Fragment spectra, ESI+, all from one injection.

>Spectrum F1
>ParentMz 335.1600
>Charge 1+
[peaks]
* 60.0814   144 C3H10N+
* 67.0547   31
* 79.0546   31
* 81.0701   53 C6H9+
* 85.0286   999 C4H5O2+
* 86.0968   36
* 93.0700   51 C7H9+
* 95.0856   39
* 105.0700   30
* 107.0858   41 C8H11+
* 122.0270   47
* 125.0235   608 C6H5O3+
* 125.0963   45 C8H13O+
* 130.0502   63 C5H8NO3+
* 133.1013   72 C10H13+
* 135.1170   83 C10H15+
* 144.1021   91 C7H14NO2+
* 151.1122   43 C10H15O+
* 158.1179   39
* 161.0967   39
* 174.0558   34
* 179.1068   31
* 189.0912   48 C12H13O2+
* 192.0657   326 C10H10NO3+
* 195.1384   52 C12H19O2+
* 209.0448   552 C10H9O5+
* 227.0553   89
* 276.0866   222 C14H14NO5+ (C3H9N lost)
* 335.1605   709 precursor
Interpretation: C17H23N2O5+; most likely C17H22N2O5 as [M+H]+. No structure assigned. Estimated probability 0.74. Elutes at 150 s.

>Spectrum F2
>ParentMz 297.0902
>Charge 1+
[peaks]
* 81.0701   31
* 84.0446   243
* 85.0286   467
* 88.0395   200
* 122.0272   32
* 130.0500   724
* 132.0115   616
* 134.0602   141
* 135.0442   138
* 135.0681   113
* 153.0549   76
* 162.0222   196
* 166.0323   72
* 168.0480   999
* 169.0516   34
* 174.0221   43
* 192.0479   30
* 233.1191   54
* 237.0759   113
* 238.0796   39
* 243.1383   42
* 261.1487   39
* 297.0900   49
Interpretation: Mass differences fit C5H7NO3 to 168.0480. Ranked ion formulas (unconfirmed): C13H17N2O4S+ (86% of fragment height). If right, neutral C13H16N2O4S, [M+H]+. Under C13H17N2O4S+: peaks explained: 174.0221 C6H8NO3S+, 168.0480 C8H10NOS+, 166.0323 C8H8NOS+, 162.0222 C5H8NO3S+, 153.0549 C8H9O3+, 135.0442 C8H7O2+, 134.0602 C8H8NO+, 132.0115 C4H6NO2S+, 130.0500 C5H8NO3+, 88.0395 C3H6NO2+, 85.0286 C4H5O2+, 84.0446 C4H6NO+. Elutes at 152 s.

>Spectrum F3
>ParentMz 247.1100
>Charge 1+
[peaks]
* 56.0501   70 C3H6N+
* 81.0702   49 C6H9+
* 83.0494   45 C5H7O+
* 83.0606   45 C4H7N2+
* 84.0446   485 C4H6NO+
* 85.0285   56 C4H5O2+
* 91.0544   999 C7H7+
* 95.0856   57 C7H11+
* 102.0551   51 C4H8NO2+
* 107.0858   47 C8H11+
* 109.0287   49 C6H5O2+
* 119.0856   47 C9H11+
* 121.0649   53 C8H9O+
* 129.0659   735 C5H9N2O2+
* 130.0504   85 C5H8NO3+
* 130.0651   222 C9H8N+
* 132.0808   70 C9H10N+
* 133.1012   54 C10H13+
* 135.0806   64 C9H11O+
* 136.0759   357 C8H10NO+
* 146.0602   161 C9H8NO+
* 149.0965   51 C10H13O+ (C3H2N2O2 lost)
* 159.0920   668 C10H11N2+ (C3H4O3 lost)
* 159.1163   73 C12H15+ (CN2O3 lost)
* 163.0756   74 C10H11O2+ (C3H4N2O lost)
* 170.0602   73 C11H8NO+ (C2H7NO2 lost)
* 173.0964   64 C12H13O+ (CH2N2O2 lost)
* 173.1327   107
* 187.0870   96 C11H11N2O+ (C2H4O2 lost)
* 187.1121   193
* 188.0708   730 C11H10NO2+ (C2H5NO lost)
* 201.1025   469 C12H13N2O+ (CH2O2 lost)
* 201.1275   140
* 205.0975   115 C11H13N2O2+ (C2H2O lost)
* 229.0975   50 C13H13N2O2+ (H2O lost)
* 229.1227   116
Interpretation: Tentatively N-Acetyltryptophan, CC(=O)NC(Cc1c[nH]c2ccccc12)C(=O)O or a related isomer (C13H14N2O3, [M+H]+). Estimated probability 0.59. Elutes at 153 s.

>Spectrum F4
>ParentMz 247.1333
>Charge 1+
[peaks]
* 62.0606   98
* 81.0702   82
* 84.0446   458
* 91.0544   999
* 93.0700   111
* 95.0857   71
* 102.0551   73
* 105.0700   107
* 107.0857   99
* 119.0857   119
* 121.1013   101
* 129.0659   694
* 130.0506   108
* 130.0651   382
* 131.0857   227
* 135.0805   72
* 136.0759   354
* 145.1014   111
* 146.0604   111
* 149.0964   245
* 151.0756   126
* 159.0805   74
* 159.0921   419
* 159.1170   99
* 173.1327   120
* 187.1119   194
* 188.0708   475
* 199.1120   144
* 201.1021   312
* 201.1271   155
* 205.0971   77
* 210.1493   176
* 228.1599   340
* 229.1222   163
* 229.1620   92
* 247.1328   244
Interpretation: Composition C15H19O3+; not identified further. Some main peaks are unassigned, so the spectrum may be mixed. Elutes at 157 s.

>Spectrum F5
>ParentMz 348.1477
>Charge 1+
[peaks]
* 60.0814   123 C3H10N+
* 67.0547   120 C5H7+
* 74.0063   183 C2H4NS+
* 79.0546   94 C6H7+
* 81.0702   198 C6H9+
* 84.0446   197 C4H6NO+
* 85.0287   651 C4H5O2+
* 88.0395   162 C3H6NO2+
* 93.0701   183 C7H9+
* 95.0858   200 C7H11+
* 105.0701   85 C8H9+
* 107.0857   618 C8H11+
* 109.1014   298 C8H13+
* 120.0116   135 C3H6NO2S+
* 121.1013   171 C9H13+
* 122.0272   775 C3H8NO2S+
* 123.1170   183 C9H15+
* 127.1120   112 C8H15O+
* 130.0501   999 C5H8NO3+
* 131.0857   116 C10H11+
* 133.1013   103 C10H13+
* 135.1169   132 C10H15+
* 138.0220   91 C3H8NO3S+
* 141.0186   100 C6H5O4+
* 146.0273   84 C5H8NO2S+
* 149.0964   450 C10H13O+
* 151.1121   149 C10H15O+
* 153.1276   138 C10H17O+
* 162.0223   752 C5H8NO3S+
* 163.1119   86 C11H15O+
* 164.0379   427 C5H10NO3S+
* 167.1070   202 C10H15O2+
* 171.1021   188 C9H15O3+
* 191.1069   133 C12H15O2+
* 209.1175   106 C12H17O3+
* 348.1472   87 precursor
Interpretation: C15H26NO6S+; most likely C15H25NO6S as [M+H]+. No structure assigned. This scan alone may not settle the call. Estimated probability 0.79. Elutes at 156 s.

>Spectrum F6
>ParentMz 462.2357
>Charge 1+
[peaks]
* 60.0813   81 C3H10N+
* 85.0286   999 C4H5O2+
* 97.1013   60 C7H13+
* 125.0963   33
* 205.1226   63 C13H17O2+
* 227.1282   175 C12H19O4+
* 251.1279   66 C14H19O4+
* 286.2012   648 C15H28NO4+
* 287.1248   56
* 287.2042   34
* 462.2341   279 precursor
Interpretation: C21H36NO10+; most likely C21H35NO10 as [M+H]+. No structure assigned. Class: Fatty Acyls. Estimated probability 0.86. Elutes at 156 s.

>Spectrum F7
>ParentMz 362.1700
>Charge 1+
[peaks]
* 70.0291   113 C3H4NO+
* 81.0702   42 C6H9+
* 93.0701   91 C7H9+
* 107.0857   49 C8H11+
* 109.1013   32
* 120.0810   64 C8H10N+
* 123.1169   48 C9H15+
* 124.0760   33
* 133.1013   89 C10H13+
* 141.1024   999 C7H13N2O+
* 142.1062   31
* 151.1120   99 C10H15O+
* 169.0975   644 C8H13N2O2+
* 169.1202   95
* 189.1027   48 C11H13N2O+
* 197.0924   111 C9H13N2O3+
* 217.0977   61 C12H13N2O2+
* 238.1082   32
* 245.0922   100 C13H13N2O3+
* 316.1655   112 C17H22N3O3+ (CH2O2 lost)
* 362.1667   32
Interpretation: Ion formula probably C18H24N3O5+. This scan alone may not settle the call. Estimated probability 0.70. Elutes at 157 s.

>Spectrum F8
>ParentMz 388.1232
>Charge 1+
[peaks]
* 149.0235   999 C8H5O3+
* 150.0269   34
* 177.0548   233 C10H9O3+
* 195.0653   242 C10H11O4+
* 195.1015   34
Interpretation: Tentatively CCOC(=O)c1ccccc1C(=O)OC1OC(C(=O)O)C(O)C(O)C1O or a related isomer (C16H18O10, [M+NH4]+). Class: Organooxygen compounds. Estimated probability 0.69. Elutes at 153 s.
Chance of each structure for C16H18O10 [M+NH4]+: CCOC(=O)c1ccccc1C(=O)OC1OC(C(=O)O)C(O)C(O)C1O 69%; something else 31%

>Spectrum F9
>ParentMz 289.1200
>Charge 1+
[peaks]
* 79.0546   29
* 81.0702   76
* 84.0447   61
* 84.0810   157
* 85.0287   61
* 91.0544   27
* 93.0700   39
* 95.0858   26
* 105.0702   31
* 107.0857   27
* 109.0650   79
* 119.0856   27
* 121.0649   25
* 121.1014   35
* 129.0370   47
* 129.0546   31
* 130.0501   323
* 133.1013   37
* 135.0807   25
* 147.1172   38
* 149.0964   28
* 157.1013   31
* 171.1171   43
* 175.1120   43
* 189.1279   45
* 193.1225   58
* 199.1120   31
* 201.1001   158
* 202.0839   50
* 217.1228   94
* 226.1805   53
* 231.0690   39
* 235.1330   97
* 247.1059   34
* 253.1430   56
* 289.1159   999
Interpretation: Mass differences fit HCl to 253.1430. By mass alone: 171.1171 C13H15+, 157.1013 C12H13+, 149.0964 C10H13O+, 147.1172 C11H15+, 135.0807 C9H11O+, 133.1013 C10H13+, 130.0501 C5H8NO3+, 121.1014 C9H13+, 121.0649 C8H9O+, 119.0856 C9H11+, 109.0650 C7H9O+, 107.0857 C8H11+, 105.0702 C8H9+, 95.0858 C7H11+, 93.0700 C7H9+, 91.0544 C7H7+, 85.0287 C4H5O2+, 84.0810 C5H10N+, 84.0447 C4H6NO+, 81.0702 C6H9+, 79.0546 C6H7+. Possible markers: 84.0810 (lysine or pipecolate immonium), 84.0447 (glutamate or glutamine fragment). Elutes at 155 s.

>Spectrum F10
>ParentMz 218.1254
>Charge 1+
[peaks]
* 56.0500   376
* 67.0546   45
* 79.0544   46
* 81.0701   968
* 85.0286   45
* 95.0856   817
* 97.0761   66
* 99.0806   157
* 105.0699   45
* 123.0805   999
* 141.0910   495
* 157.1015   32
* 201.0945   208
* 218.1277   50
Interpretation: By mass alone: 99.0806 C6H11O+, 97.0761 C5H9N2+, 95.0856 C7H11+, 81.0701 C6H9+, 56.0500 C3H6N+. Elutes at 151 s.

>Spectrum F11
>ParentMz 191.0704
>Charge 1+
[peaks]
* 67.0546   25 C5H7+
* 79.0545   40 C6H7+
* 81.0701   23
* 91.0543   74 C7H7+
* 93.0700   33 C7H9+ (C4H2O3 lost)
* 95.0492   27 C6H7O+ (C5H4O2 lost)
* 97.0649   23
* 103.0544   31 C8H7+ (C3H4O3 lost)
* 105.0701   72 C8H9+ (C3H2O3 lost)
* 107.0493   68 C7H7O+ (C4H4O2 lost)
* 107.0857   31 C8H11+ (C3O3 lost)
* 117.0700   76 C9H9+ (C2H2O3 lost)
* 119.0494   27 C8H7O+ (C3H4O2 lost)
* 119.0857   29 C9H11+ (C2O3 lost)
* 121.0651   26 C8H9O+ (C3H2O2 lost)
* 129.0699   28 C10H9+ (CH2O3 lost)
* 131.0857   237
* 132.0570   41
* 133.0650   84 C9H9O+ (C2H2O2 lost)
* 133.1013   26
* 135.0805   34 C9H11O+ (C2O2 lost)
* 145.0649   26 C10H9O+ (CH2O2 lost)
* 145.1014   251
* 146.0602   50
* 147.0805   21 C10H11O+ (CO2 lost)
* 148.0521   155 C9H8O2+•
* 149.0238   48 C8H5O3+ (C3H6 lost)
* 149.0602   22 C9H9O2+ (C2H2O lost)
* 149.0964   32
* 155.0858   47
* 160.0520   49
* 163.0756   531 C10H11O2+ (CO lost)
* 163.1119   107
* 173.0963   126
* 176.0471   71 C10H8O3+•
* 191.0705   999 precursor
Interpretation: Tentatively 3,4-Dimethoxycinnamic acid, COc1ccc(C=CC(=O)O)cc1OC or a related isomer (C11H12O4, [M+H-H2O]+). Estimated probability 0.65. Elutes at 155 s.
Chance of each structure for C11H12O4 [M+H-H2O]+: 3,4-Dimethoxycinnamic acid, COc1ccc(C=CC(=O)O)cc1OC 44%; 3,5-Dimethoxycinnamic acid, COc1cc(C=CC(=O)O)cc(OC)c1 3%; something else 53%

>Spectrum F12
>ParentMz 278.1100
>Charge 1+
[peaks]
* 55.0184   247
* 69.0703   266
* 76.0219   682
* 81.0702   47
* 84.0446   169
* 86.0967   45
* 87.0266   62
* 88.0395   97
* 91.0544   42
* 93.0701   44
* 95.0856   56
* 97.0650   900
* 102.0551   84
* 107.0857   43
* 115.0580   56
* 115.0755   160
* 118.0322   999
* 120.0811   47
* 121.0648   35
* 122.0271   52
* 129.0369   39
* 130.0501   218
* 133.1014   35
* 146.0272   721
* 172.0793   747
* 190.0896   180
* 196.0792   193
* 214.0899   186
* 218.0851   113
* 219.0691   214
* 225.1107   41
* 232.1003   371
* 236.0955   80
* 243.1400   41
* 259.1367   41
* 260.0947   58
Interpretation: By mass alone: 130.0501 C5H8NO3+, 115.0755 C6H11O2+, 102.0551 C4H8NO2+, 97.0650 C6H9O+, 95.0856 C7H11+, 88.0395 C3H6NO2+, 84.0446 C4H6NO+, 69.0703 C5H9+, 55.0184 C3H3O+. Possible markers: 84.0446 (glutamate or glutamine fragment). Elutes at 152 s.

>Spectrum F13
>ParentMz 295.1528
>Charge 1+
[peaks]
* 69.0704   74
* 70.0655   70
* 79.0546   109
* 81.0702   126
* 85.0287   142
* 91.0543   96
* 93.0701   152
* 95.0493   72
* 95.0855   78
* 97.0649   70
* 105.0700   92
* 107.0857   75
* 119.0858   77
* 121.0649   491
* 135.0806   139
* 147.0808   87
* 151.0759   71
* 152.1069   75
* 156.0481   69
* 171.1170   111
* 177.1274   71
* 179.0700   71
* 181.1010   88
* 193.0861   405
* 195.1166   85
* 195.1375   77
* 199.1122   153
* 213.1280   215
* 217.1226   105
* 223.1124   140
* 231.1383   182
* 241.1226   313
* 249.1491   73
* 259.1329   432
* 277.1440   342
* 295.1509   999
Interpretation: Mass differences fit 2 H2O to 259.1329. By mass alone: 171.1170 C13H15+, 135.0806 C9H11O+, 121.0649 C8H9O+, 119.0858 C9H11+, 107.0857 C8H11+, 105.0700 C8H9+, 97.0649 C6H9O+, 95.0855 C7H11+, 95.0493 C6H7O+, 93.0701 C7H9+, 91.0543 C7H7+, 85.0287 C4H5O2+, 81.0702 C6H9+, 79.0546 C6H7+, 70.0655 C4H8N+, 69.0704 C5H9+. Possible markers: 91.0543 (benzyl or tropylium). Elutes at 156 s.

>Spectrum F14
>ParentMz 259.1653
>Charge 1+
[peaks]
* 83.0606   129 C4H7N2+
* 84.0446   205 C4H6NO+
* 95.0856   251 C7H11+
* 101.0711   85 C4H9N2O+
* 113.0962   35
* 129.0659   385 C5H9N2O2+
* 130.0500   999 C5H8NO3+
* 130.1227   127 C7H16NO+
* 147.0765   404 C5H11N2O3+
* 259.1655   35 precursor
Interpretation: Tentatively 4-methylhexanoylglutamine, CCC(C)CCC(=O)NC(CCC(N)=O)C(=O)O or a related isomer (C12H22N2O4, [M+H]+). Class: Carboxylic acids and derivatives. Estimated probability 0.53. Elutes at 153 s.
Chance of each structure for C12H22N2O4 [M+H]+: Gln-C7:0, CCCCCCC(=O)NC(CCC(N)=O)C(=O)O 30%; 4-methylhexanoylglutamine, CCC(C)CCC(=O)NC(CCC(N)=O)C(=O)O 14%; CC(C)CCCC(=O)NC(CCC(N)=O)C(=O)O (in silico) 4%; something else 52%

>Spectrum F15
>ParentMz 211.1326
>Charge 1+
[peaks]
* 55.0548   110 C4H7+
* 67.0546   146 C5H7+
* 69.0703   221 C5H9+
* 71.0496   103 C4H7O+
* 79.0545   106 C6H7+
* 81.0701   209 C6H9+
* 83.0858   117 C6H11+
* 91.0544   179 C7H7+
* 93.0700   220 C7H9+
* 95.0493   161 C6H7O+
* 95.0856   167 C7H11+
* 97.0649   129 C6H9O+
* 105.0700   238 C8H9+
* 107.0493   86 C7H7O+
* 107.0856   160 C8H11+
* 109.0649   139 C7H9O+
* 117.0700   82 C9H9+ (C3H10O3 lost)
* 119.0857   204 C9H11+ (C3H8O3 lost)
* 123.0806   82 C8H11O+ (C4H8O2 lost)
* 123.1169   82 C9H15+ (C3H4O3 lost)
* 133.1013   521 C10H13+ (C2H6O3 lost)
* 135.0441   999
* 135.0803   120 C9H11O+ (C3H8O2 lost)
* 136.0476   174
* 147.1170   386 C11H15+ (CH2O2 + H2O lost)
* 151.0757   104 C9H11O2+ (C3H8O lost)
* 151.1119   313 C10H15O+ (C2H4O2 lost)
* 157.1015   105 C12H13+ (3 H2O lost)
* 165.0911   111 C10H13O2+ (C2H6O lost)
* 165.1277   202 C11H17O+ (CH2O2 lost)
* 175.1120   285 C12H15O+ (2 H2O lost)
* 184.0760   87
* 193.0862   85
* 193.1225   313 C12H17O2+ (H2O lost)
* 194.1169   99
* 211.1326   97 precursor
Interpretation: C12H19O3+; most likely C12H18O3 as [M+H]+. No structure assigned. Estimated probability 0.81. Elutes at 151 s.
Chance of each structure for C12H18O3 [M+H]+: Jasmonic acid, CCC=CCC1C(=O)CCC1CC(=O)O 10%; something else 90%

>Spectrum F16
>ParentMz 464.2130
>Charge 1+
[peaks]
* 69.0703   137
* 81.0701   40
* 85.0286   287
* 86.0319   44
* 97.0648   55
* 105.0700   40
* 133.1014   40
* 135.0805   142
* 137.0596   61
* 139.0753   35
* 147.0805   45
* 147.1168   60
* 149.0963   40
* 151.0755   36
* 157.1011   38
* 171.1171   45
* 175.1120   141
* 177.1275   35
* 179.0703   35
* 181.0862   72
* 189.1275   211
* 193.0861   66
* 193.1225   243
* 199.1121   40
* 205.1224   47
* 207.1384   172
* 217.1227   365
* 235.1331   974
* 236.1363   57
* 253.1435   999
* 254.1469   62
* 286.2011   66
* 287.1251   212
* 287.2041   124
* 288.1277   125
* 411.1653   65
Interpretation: By mass alone: 147.1168 C11H15+, 97.0648 C6H9O+, 85.0286 C4H5O2+, 69.0703 C5H9+. Elutes at 154 s.

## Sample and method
Source: Homo sapiens
Instrument: Q Exactive
Run details: clinical group: healthy; method: C18 positive ESI, Q Exactive; extract: methanol; material: urine
Project: Amerindians UrbanizationGradient
